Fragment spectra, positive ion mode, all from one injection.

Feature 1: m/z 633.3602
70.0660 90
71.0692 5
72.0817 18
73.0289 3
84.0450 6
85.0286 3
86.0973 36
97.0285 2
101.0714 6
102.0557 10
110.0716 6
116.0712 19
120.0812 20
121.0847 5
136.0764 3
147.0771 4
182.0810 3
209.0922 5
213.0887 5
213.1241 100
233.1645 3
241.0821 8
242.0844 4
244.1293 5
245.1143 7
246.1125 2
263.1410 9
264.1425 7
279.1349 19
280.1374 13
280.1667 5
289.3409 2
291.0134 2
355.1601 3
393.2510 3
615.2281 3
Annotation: Tentative composition C31H49N6O8+. This spectrum alone may not be enough to confirm it. It comes off at 8.4 min.

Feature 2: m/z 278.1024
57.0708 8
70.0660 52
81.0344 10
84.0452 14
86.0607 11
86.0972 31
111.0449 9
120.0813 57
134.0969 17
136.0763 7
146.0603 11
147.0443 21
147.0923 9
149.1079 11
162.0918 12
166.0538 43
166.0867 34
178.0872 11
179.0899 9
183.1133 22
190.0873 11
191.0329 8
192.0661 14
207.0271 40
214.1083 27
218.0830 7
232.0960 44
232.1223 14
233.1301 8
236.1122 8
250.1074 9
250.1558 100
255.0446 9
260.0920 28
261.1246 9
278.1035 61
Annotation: Composition C14H16NO5+; not identified further. A better scan would help confirm this. It comes off at 8.4 min.

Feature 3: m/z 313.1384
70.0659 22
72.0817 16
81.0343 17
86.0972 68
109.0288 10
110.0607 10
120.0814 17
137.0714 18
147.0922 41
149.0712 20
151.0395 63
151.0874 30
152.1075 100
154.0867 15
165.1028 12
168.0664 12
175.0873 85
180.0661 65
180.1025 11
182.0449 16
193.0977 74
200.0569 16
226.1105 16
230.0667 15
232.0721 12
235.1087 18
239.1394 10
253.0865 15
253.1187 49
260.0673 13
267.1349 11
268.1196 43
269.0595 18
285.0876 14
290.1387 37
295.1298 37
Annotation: Assigned ions: 175.0873 C10H11N2O+, 152.1075 C9H14NO+. Tentative composition C14H21N2O6+. It comes off at 8.4 min.

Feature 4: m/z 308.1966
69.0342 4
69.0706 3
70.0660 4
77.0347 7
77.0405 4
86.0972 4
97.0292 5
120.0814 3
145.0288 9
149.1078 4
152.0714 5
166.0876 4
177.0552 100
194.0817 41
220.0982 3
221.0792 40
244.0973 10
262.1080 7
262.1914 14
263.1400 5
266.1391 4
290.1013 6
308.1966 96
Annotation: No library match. No confident formula. Precursor loses CH2O2 to 262.1914. Fragments with one fitting formula: 152.0714 C8H10NO2+. It comes off at 8.4 min.

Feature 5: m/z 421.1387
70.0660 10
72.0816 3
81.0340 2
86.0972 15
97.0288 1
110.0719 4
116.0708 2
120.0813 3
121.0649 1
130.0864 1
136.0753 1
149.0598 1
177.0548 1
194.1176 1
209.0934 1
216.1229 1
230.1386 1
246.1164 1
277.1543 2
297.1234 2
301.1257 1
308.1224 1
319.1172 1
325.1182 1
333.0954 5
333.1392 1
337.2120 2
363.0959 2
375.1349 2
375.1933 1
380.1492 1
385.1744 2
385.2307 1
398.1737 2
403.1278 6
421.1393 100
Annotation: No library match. No confident formula. Precursor loses CH2O2 to 375.1349. Fragments with one fitting formula: 120.0813 C8H10N+, 110.0719 C5H8N3+, 86.0972 C5H12N+. Commonly read as 120.0813 (phenylalanine immonium), 110.0719 (histidine immonium), 86.0972 (leucine or isoleucine immonium), though other structures fit. It comes off at 8.4 min.

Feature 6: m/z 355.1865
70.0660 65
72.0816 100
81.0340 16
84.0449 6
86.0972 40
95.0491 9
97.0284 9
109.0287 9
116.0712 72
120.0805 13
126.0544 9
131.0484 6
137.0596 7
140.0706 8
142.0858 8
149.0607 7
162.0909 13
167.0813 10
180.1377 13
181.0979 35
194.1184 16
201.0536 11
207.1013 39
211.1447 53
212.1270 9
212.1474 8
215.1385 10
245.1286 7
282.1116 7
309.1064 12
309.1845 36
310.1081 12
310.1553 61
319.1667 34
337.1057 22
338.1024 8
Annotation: Assigned ions: 116.0712 C5H10NO2+, 72.0816 C4H10N+, 70.0660 C4H8N+. Likely formula C17H26N2O6 ([M+H]+, ion C17H27N2O6+). It comes off at 8.4 min.

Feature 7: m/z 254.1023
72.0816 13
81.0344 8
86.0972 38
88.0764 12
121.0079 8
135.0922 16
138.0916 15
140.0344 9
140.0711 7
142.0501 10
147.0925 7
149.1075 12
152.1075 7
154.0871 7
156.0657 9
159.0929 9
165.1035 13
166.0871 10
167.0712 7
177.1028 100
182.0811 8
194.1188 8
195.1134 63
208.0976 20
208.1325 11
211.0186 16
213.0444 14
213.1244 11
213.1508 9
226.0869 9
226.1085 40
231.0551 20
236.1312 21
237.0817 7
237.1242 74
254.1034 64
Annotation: Tentative composition C12H16NO5+. A better scan would help confirm this. Some main peaks are unassigned, so the spectrum may be mixed. It comes off at 8.4 min.

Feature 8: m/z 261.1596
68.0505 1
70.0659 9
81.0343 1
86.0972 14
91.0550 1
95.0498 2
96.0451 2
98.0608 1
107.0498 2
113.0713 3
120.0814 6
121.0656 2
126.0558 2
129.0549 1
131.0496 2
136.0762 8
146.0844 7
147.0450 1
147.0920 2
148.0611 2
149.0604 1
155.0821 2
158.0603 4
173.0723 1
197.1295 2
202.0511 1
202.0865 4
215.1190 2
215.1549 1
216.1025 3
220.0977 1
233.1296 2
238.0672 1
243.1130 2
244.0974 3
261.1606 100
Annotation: Assigned ions: 86.0972 C5H12N+, 70.0659 C4H8N+. Tentative composition C15H21N2O2+. It comes off at 8.4 min.

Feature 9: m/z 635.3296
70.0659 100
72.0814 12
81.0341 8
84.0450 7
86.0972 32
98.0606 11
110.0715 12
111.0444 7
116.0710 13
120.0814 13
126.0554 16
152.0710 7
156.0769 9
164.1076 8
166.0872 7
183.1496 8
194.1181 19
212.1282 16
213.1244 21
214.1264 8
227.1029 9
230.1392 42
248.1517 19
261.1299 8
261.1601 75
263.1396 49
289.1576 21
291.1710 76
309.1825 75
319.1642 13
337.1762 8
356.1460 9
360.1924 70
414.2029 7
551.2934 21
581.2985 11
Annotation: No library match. No confident formula. Fragments with one fitting formula: 126.0554 C6H8NO2+, 86.0972 C5H12N+, 70.0659 C4H8N+. Commonly read as 86.0972 (leucine or isoleucine immonium), 70.0659 (proline immonium), though other structures fit. It comes off at 8.4 min.

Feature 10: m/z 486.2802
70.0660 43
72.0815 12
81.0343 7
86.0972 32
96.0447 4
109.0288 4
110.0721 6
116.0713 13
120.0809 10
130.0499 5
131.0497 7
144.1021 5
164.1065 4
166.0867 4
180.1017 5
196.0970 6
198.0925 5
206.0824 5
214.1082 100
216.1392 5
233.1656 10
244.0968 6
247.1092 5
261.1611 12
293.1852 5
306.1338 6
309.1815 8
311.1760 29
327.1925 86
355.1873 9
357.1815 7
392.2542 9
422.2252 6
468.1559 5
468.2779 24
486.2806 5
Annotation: Main product ions: 327.1925 C16H27N2O5+, 214.1082 C10H16NO4+, 70.0660 C4H8N+. Likely formula C23H39N3O8 ([M+H]+, ion C23H40N3O8+). Class: Carboxylic acids and derivatives. It comes off at 8.4 min.

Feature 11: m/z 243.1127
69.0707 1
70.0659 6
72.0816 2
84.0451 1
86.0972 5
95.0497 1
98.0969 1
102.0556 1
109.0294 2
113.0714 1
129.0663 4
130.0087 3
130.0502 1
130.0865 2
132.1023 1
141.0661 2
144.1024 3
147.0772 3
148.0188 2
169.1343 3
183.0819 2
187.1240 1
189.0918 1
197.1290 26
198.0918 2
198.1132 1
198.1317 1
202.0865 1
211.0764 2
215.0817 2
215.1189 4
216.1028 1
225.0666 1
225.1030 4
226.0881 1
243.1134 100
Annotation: Peaks explained: 215.1189 C13H15N2O+, 70.0659 C4H8N+. Likely formula C14H14N2O2 ([M+H]+, ion C14H15N2O2+). It comes off at 8.4 min.

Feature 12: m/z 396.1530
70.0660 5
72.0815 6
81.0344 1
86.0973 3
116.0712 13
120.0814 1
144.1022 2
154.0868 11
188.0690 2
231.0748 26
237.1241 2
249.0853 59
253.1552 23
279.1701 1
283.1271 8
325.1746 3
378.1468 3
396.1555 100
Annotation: Assigned ions: 253.1552 C13H21N2O3+, 249.0853 C10H14N2NaO4+, 231.0748 C10H12N2NaO3+, 116.0712 C5H10NO2+. Tentative composition C19H23N3NaO5+. It comes off at 8.4 min.

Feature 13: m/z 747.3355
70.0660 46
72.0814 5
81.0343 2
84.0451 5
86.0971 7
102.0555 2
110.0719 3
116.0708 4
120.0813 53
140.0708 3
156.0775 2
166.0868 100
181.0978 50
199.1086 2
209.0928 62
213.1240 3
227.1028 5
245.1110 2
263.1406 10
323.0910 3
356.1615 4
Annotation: Peaks explained: 263.1406 C14H19N2O3+, 209.0928 C10H13N2O3+, 181.0978 C9H13N2O2+, 166.0868 C9H12NO2+, 120.0813 C8H10N+, 70.0660 C4H8N+. Tentative composition C38H47N6O10+. It comes off at 8.4 min.
Ranked candidates for C19H23N3O5 [2M+H]+: O=C1CCC(C(=O)NC(Cc2ccccc2)C(=O)N2CCCC2C(=O)O)N1: 7%; O=C1CCC(C(=O)N2CCCC2C(=O)NC(Cc2ccccc2)C(=O)O)N1 (in silico): 3%; other: 90%

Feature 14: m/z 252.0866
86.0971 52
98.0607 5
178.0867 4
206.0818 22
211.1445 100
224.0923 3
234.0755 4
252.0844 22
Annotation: Tentative composition C12H14NO5+. This ion alone may not settle the call. Some main peaks are unassigned, so the spectrum may be mixed. It comes off at 8.4 min.

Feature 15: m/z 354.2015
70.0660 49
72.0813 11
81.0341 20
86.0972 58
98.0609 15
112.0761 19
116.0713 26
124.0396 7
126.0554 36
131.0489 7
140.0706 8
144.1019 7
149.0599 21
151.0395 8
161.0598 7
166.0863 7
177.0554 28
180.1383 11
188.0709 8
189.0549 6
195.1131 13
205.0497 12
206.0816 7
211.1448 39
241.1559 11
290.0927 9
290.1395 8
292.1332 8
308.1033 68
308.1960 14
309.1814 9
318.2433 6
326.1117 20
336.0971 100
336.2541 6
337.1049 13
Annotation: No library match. No confident formula. Fragments with one fitting formula: 126.0554 C6H8NO2+, 86.0972 C5H12N+, 70.0660 C4H8N+. Commonly read as 86.0972 (leucine or isoleucine immonium), 70.0660 (proline immonium), though other structures fit. It comes off at 8.4 min.

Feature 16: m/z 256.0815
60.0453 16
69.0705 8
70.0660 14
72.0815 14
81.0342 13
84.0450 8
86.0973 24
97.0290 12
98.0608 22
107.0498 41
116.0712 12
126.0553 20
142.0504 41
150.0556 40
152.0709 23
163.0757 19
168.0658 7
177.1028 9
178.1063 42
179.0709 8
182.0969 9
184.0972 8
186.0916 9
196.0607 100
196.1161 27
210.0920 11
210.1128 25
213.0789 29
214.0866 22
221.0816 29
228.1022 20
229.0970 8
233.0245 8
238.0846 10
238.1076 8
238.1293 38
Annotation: Assigned ions: 196.0607 C9H10NO4+, 142.0504 C6H8NO3+, 107.0498 C7H7O+. Likely formula C11H13NO6 ([M+H]+, ion C11H14NO6+). It comes off at 8.4 min.

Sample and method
Source given for the study: cereal vinegar sediment (food)
Instrument: Q Exactive HF-X
This injection: method: positive mode, HSS T3, Q Exactive HF-X; extract: 80% methanol; material: cereal vinegar sediment
Project: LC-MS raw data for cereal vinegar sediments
